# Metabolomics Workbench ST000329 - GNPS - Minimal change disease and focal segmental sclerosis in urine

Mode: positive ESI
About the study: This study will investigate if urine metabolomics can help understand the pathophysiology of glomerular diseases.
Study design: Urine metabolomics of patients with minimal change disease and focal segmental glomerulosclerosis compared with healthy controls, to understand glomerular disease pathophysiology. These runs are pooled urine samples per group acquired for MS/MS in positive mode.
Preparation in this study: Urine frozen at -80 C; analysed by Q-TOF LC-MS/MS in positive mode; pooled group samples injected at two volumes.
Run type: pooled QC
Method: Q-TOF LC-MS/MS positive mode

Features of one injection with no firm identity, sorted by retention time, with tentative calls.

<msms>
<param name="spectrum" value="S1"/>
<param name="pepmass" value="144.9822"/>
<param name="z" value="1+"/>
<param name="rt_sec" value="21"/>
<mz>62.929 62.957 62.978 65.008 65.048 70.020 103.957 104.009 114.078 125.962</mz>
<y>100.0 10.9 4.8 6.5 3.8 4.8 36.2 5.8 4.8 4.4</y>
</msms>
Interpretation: Reads as inorganic or metal-containing ion. Estimated probability 0.80.

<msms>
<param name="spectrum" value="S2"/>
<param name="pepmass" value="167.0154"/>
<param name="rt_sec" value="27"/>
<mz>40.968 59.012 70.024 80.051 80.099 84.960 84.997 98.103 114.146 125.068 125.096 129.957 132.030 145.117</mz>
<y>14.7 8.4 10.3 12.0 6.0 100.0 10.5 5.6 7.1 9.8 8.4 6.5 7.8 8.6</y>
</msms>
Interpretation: Reads as inorganic or metal-containing ion. This scan alone may not settle the call. Estimated probability 0.69.

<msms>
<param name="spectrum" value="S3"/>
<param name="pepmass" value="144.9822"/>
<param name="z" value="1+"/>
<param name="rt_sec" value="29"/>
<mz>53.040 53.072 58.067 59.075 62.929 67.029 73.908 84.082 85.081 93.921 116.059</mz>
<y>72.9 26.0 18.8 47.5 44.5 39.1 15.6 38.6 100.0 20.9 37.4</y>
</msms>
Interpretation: Reads as inorganic or metal-containing ion. This scan alone may not settle the call. Estimated probability 0.63.

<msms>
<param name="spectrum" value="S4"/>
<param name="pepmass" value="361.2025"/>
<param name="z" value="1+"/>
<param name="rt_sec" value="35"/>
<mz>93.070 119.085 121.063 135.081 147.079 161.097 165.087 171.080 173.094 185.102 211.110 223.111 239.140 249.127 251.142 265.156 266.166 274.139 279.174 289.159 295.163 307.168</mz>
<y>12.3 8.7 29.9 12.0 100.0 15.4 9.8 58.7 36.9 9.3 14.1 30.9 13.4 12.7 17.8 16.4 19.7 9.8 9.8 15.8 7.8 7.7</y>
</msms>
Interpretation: Tentative composition C21H29O5+. This scan alone may not settle the call.

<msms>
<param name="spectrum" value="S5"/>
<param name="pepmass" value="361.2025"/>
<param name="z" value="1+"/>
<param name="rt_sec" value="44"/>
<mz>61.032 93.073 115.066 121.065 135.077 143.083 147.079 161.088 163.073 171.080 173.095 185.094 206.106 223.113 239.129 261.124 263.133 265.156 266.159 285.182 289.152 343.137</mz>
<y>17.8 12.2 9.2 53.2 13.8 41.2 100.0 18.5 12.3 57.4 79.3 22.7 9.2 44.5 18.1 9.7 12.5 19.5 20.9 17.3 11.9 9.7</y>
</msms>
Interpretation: C21H29O5+; most likely C21H28O5 as [M+H]+. No structure assigned. Much of the strong signal is not assigned to this ion.

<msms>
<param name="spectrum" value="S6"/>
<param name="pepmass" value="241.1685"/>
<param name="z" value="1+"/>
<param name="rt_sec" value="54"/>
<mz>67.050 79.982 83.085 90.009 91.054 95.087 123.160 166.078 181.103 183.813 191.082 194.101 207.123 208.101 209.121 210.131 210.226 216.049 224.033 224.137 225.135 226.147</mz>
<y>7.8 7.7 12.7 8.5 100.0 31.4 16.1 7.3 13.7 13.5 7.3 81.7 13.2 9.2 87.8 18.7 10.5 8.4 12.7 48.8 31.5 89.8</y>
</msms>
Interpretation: Tentative composition C16H21N2+. This scan alone may not settle the call.

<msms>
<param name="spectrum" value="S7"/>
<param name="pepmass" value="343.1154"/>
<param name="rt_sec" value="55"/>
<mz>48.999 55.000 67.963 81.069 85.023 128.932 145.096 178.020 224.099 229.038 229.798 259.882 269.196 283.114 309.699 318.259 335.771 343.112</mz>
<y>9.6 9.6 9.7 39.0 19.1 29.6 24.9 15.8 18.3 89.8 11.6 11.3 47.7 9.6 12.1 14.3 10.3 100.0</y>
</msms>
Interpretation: Tentative composition C17H20NaO6+. This scan alone may not settle the call. Much of the strong signal is not assigned to this ion.

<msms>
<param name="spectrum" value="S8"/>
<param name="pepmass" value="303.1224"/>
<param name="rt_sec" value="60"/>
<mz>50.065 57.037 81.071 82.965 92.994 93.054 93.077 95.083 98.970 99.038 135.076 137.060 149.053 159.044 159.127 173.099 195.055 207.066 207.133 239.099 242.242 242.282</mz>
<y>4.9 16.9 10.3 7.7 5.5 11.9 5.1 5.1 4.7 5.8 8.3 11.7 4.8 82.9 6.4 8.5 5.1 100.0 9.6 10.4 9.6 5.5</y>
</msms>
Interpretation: Tentative composition C17H19O5+.

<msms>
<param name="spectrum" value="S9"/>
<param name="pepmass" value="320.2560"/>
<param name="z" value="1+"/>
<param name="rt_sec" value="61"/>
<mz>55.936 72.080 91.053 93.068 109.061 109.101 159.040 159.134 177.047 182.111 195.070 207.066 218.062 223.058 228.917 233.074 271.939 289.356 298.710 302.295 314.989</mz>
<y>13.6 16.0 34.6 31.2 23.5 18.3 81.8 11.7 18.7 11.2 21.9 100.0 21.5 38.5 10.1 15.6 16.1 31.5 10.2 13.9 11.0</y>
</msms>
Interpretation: By mass alone: 109.101 C8H13+, 91.053 C7H7+, 72.080 C4H10N+.

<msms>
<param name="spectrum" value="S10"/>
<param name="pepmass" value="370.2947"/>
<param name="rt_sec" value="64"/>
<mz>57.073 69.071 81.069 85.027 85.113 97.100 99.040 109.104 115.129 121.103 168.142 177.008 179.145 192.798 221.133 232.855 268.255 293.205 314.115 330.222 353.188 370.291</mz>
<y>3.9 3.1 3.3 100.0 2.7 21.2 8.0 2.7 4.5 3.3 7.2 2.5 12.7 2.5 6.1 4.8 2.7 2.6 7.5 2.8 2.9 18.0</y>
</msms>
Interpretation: The ion is C21H40NO4+. Much of the strong signal is not assigned to this ion.

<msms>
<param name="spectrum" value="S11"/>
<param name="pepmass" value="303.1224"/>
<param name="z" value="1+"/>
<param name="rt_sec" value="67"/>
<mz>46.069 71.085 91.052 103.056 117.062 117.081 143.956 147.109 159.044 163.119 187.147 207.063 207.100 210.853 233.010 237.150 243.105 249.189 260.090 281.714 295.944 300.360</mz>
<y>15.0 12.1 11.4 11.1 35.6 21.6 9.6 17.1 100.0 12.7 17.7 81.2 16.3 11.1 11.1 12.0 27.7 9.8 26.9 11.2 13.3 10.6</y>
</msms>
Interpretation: The ion is C17H19O5+. Much of the strong signal is not assigned to this ion.

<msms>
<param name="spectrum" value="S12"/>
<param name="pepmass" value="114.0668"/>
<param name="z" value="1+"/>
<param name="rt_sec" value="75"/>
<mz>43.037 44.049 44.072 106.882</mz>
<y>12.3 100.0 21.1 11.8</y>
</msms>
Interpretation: Tentative composition C4H8N3O+. Estimated probability 0.60.
Candidates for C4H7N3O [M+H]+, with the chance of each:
Creatinine, CN1CC(=O)NC1=N: 37%
something else: 63%
Fragment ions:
m/z 44.049 C2H6N+ loss of C2H2N2O

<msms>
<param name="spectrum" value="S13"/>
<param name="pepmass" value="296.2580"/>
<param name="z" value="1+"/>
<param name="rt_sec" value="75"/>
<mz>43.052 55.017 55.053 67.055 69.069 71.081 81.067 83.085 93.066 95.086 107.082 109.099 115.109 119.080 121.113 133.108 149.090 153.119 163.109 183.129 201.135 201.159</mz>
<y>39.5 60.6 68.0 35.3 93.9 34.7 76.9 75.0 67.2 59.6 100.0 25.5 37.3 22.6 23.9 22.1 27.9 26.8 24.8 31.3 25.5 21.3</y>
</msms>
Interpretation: The ion is C18H34NO2+. Much of the strong signal is not assigned to this ion.

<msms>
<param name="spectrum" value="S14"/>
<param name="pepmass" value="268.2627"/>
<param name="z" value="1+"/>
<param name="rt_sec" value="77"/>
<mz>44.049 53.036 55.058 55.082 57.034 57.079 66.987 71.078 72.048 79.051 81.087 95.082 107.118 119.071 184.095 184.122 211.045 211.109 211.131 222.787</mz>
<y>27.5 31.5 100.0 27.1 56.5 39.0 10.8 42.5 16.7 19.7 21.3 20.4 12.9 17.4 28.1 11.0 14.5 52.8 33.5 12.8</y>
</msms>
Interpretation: By mass alone: 57.034 C3H5O+, 44.049 C2H6N+.

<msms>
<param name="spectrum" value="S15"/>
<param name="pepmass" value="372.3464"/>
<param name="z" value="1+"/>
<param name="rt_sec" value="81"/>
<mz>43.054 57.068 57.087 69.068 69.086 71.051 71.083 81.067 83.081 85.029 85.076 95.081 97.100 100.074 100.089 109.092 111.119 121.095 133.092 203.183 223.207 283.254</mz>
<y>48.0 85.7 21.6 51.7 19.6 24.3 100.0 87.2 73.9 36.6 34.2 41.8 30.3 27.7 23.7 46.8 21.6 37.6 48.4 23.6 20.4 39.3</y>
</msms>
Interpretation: Tentative composition C22H46NO3+. Much of the strong signal is not assigned to this ion.

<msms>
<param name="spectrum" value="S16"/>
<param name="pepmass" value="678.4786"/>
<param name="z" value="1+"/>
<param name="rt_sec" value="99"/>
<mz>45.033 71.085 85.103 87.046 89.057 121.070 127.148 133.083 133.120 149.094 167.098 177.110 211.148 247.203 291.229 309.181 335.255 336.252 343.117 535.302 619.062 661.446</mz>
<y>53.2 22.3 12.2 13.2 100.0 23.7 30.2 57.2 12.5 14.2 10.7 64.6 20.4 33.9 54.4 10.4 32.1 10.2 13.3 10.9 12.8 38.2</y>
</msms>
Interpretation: Tentative composition C35H68NO11+. This scan alone may not settle the call. Much of the strong signal is not assigned to this ion.

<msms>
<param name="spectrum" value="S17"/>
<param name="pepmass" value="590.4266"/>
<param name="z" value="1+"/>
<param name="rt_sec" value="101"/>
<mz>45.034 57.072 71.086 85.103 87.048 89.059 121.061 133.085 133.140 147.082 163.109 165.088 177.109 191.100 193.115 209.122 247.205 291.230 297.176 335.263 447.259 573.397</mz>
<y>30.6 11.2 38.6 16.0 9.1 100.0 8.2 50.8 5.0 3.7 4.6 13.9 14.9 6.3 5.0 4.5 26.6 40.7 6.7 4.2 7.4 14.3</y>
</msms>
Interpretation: [M+NH4]+ of C31H56O9; a weak lead is CCCCCCCCCc1ccc(OCCOCCOCCOCCOCCOCCOCCOCCO)cc1 or something close to it. Likely class: Phenol ethers. Estimated probability 0.52.
Candidates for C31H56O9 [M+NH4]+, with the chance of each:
CCCCCCCCCc1ccc(OCCOCCOCCOCCOCCOCCOCCOCCO)cc1: 30%
CCCCCCC(C)(C)c1ccc(OCCOCCOCCOCCOCCOCCOCCOCCO)cc1: 20%
something else: 50%
Fragment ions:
m/z 573.397 C31H57O9+ loss of NH3
m/z 447.259 C22H39O9+
m/z 291.230 C19H31O2+
m/z 247.205 C17H27O+
m/z 45.034 C2H5O+

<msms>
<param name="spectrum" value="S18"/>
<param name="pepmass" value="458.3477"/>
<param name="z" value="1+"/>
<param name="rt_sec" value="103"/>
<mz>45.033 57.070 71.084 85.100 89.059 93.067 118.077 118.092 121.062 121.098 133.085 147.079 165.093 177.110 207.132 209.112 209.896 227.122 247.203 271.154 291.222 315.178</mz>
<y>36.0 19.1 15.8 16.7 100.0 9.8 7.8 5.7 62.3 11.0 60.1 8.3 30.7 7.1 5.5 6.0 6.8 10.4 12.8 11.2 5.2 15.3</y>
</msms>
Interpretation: [M+NH4]+ of C25H44O6; a weak lead is CCCCCCCCCc1ccc(OCCOCCOCCOCCOCCO)cc1 or something close to it. Estimated probability 0.51.
Candidates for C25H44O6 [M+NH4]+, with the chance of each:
CCCCCCCCCc1ccc(OCCOCCOCCOCCOCCO)cc1: 17%
CCCCCCC(C)(C)c1ccc(OCCOCCOCCOCCOCCO)cc1: 13%
something else: 70%
Fragment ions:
m/z 315.178 C16H27O6+
m/z 271.154 C14H23O5+
m/z 247.203 C17H27O+
m/z 147.079 C10H11O+
m/z 57.070 C4H9+
m/z 45.033 C2H5O+

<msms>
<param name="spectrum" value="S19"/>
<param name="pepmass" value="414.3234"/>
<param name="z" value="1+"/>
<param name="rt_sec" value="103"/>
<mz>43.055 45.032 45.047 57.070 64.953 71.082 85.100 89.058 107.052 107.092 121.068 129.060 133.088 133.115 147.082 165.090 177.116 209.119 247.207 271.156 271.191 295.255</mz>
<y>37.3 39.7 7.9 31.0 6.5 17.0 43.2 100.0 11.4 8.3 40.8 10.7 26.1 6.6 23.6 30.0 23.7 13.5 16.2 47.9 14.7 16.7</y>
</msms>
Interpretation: Tentative composition C23H44NO5+. This scan alone may not settle the call.

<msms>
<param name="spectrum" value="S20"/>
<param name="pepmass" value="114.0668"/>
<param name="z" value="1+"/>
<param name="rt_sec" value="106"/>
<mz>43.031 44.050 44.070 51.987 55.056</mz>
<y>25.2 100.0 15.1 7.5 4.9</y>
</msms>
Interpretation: Tentatively Creatinine, CN1CC(=O)NC1=N (C4H7N3O, [M+H]+). This scan alone may not settle the call. Estimated probability 0.66.
Candidates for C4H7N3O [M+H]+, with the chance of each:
Creatinine, CN1CC(=O)NC1=N: 66%
something else: 34%
Fragment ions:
m/z 44.050 C2H6N+ loss of C2H2N2O

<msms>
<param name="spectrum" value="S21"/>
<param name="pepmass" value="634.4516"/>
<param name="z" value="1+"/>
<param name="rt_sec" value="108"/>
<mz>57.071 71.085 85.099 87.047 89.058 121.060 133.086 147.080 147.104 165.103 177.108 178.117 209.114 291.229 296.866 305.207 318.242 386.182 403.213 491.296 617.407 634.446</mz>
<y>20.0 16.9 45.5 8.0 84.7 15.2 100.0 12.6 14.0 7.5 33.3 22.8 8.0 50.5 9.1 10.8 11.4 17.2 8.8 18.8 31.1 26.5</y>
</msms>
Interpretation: Tentatively Nonoxynol-9, CCCCCCCCCc1ccc(OCCOCCOCCOCCOCCOCCOCCOCCOCCO)cc1 (C33H60O10, [M+NH4]+). Much of the strong signal is not assigned to this ion.

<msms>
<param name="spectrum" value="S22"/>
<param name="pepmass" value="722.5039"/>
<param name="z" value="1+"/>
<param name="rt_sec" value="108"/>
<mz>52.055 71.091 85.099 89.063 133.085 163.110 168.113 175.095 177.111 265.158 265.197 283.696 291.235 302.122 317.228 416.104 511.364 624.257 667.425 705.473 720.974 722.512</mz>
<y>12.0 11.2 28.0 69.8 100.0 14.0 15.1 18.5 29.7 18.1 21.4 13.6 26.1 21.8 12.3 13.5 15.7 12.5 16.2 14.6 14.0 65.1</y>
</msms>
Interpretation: Mass differences fit NH3 to 705.473.
